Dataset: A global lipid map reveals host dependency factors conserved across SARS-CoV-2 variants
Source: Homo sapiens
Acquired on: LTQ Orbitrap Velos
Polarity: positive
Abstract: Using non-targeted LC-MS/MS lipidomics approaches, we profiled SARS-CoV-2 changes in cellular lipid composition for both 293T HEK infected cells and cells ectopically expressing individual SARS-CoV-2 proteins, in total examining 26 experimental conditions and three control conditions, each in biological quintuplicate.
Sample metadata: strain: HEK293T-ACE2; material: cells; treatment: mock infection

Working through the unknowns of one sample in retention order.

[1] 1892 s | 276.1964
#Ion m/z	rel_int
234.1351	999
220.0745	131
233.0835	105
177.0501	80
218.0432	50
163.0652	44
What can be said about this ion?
Ion formula C17H26NO2+; adduct and structure open. This scan alone may not settle the call. Some main peaks are unassigned, so the spectrum may be mixed.

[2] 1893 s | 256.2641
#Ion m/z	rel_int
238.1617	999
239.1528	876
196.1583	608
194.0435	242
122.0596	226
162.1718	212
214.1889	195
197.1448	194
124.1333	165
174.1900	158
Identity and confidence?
Tentative composition C16H34NO+. This scan alone may not settle the call. Some main peaks are unassigned, so the spectrum may be mixed.

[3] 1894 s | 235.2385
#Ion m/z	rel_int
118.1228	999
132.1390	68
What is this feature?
Tentative composition C12H31N2O2+.
Peak assignments: 118.1228 = C6H16NO+ | 132.1390 = C7H18NO+

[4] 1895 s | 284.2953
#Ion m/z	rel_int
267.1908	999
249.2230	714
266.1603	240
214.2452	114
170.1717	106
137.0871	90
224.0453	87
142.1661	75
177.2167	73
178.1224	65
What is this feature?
Tentative composition C18H38NO+. Some main peaks are unassigned, so the spectrum may be mixed.

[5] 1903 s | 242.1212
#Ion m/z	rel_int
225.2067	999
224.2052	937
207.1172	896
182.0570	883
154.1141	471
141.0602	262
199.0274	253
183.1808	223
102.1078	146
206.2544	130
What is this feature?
Tentative composition C12H20NO2S+. This scan alone may not settle the call. Some main peaks are unassigned, so the spectrum may be mixed.

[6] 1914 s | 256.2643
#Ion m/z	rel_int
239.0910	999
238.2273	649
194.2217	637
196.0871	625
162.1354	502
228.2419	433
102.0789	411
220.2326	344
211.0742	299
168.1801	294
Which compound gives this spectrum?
Tentative composition C16H34NO+. This scan alone may not settle the call. Some main peaks are unassigned, so the spectrum may be mixed.

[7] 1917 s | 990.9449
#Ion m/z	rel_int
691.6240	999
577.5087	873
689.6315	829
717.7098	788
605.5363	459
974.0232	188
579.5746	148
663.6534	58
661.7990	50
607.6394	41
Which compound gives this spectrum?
Tentative composition C63H124NO6+.
Peak assignments: 577.5087 = C36H67NO4+• | 579.5746 = C38H75O3+ | 607.6394 = C41H83O2+ | 689.6315 = C44H83NO4+• | 691.6240 = C44H83O5+

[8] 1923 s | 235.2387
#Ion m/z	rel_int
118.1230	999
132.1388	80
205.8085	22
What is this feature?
Ion formula C12H31N2O2+; adduct and structure open. This scan alone may not settle the call.
Peak assignments: 118.1230 = C6H16NO+ | 132.1388 = C7H18NO+

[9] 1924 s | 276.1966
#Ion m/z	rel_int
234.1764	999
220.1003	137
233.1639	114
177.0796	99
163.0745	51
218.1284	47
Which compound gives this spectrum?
Ion formula C17H26NO2+; adduct and structure open. This scan alone may not settle the call. Some main peaks are unassigned, so the spectrum may be mixed.

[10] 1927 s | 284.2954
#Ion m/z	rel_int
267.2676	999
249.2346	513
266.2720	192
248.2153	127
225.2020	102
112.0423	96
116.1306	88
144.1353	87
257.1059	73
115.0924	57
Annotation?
Ion formula C18H38NO+; adduct and structure open.

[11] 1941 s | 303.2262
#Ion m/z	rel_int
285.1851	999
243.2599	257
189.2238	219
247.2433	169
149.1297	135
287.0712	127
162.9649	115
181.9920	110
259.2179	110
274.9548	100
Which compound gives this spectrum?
Tentative composition C13H32N2NaO4+. Another ion of the same compound would help confirm this. Some main peaks are unassigned, so the spectrum may be mixed.

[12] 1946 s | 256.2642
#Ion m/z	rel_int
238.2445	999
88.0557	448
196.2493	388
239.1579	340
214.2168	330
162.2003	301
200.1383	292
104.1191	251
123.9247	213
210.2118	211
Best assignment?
Tentative composition C16H34NO+. This scan alone may not settle the call. Some main peaks are unassigned, so the spectrum may be mixed.

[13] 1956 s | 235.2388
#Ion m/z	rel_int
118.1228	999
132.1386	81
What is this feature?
Tentative composition C12H31N2O2+. This scan alone may not settle the call.
Peak assignments: 118.1228 = C6H16NO+ | 132.1386 = C7H18NO+

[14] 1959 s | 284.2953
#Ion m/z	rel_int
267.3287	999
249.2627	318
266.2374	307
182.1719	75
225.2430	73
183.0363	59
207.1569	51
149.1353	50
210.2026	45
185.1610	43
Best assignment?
Tentative composition C18H38NO+. Some main peaks are unassigned, so the spectrum may be mixed.

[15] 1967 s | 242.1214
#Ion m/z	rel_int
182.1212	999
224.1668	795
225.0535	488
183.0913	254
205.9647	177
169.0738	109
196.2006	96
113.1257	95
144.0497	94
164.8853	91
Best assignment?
Tentative composition C12H20NO2S+. This scan alone may not settle the call. Some main peaks are unassigned, so the spectrum may be mixed.

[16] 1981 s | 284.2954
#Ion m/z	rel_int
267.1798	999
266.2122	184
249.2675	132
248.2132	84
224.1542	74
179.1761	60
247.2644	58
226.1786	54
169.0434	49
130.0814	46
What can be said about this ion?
Tentative composition C18H38NO+. Some main peaks are unassigned, so the spectrum may be mixed.

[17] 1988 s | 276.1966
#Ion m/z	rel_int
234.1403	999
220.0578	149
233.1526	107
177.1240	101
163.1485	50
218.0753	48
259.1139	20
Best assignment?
Ion formula C17H26NO2+; adduct and structure open. This scan alone may not settle the call. Some main peaks are unassigned, so the spectrum may be mixed.

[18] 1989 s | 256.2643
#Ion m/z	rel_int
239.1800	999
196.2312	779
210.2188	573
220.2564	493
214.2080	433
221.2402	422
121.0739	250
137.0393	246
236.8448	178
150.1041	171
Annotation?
Tentative composition C16H34NO+. This scan alone may not settle the call. Some main peaks are unassigned, so the spectrum may be mixed.

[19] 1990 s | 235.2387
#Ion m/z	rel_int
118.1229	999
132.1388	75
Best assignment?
Tentative composition C12H31N2O2+. This scan alone may not settle the call.
Peak assignments: 118.1229 = C6H16NO+ | 132.1388 = C7H18NO+

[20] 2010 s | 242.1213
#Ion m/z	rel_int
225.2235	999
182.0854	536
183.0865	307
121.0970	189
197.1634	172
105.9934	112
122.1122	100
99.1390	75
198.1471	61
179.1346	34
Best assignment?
Tentative composition C12H20NO2S+. This scan alone may not settle the call. Some main peaks are unassigned, so the spectrum may be mixed.

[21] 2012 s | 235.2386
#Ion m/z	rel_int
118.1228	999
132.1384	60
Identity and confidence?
Tentative composition C12H31N2O2+.
Peak assignments: 118.1228 = C6H16NO+ | 132.1384 = C7H18NO+

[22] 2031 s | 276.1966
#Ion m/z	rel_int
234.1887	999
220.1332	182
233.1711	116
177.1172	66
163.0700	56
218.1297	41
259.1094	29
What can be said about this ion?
Ion formula C17H26NO2+; adduct and structure open. This scan alone may not settle the call. Some main peaks are unassigned, so the spectrum may be mixed.

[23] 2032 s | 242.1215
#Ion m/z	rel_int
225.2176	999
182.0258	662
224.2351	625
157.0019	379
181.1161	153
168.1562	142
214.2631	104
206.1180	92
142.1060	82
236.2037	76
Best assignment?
Tentative composition C12H20NO2S+. This scan alone may not settle the call. Some main peaks are unassigned, so the spectrum may be mixed.
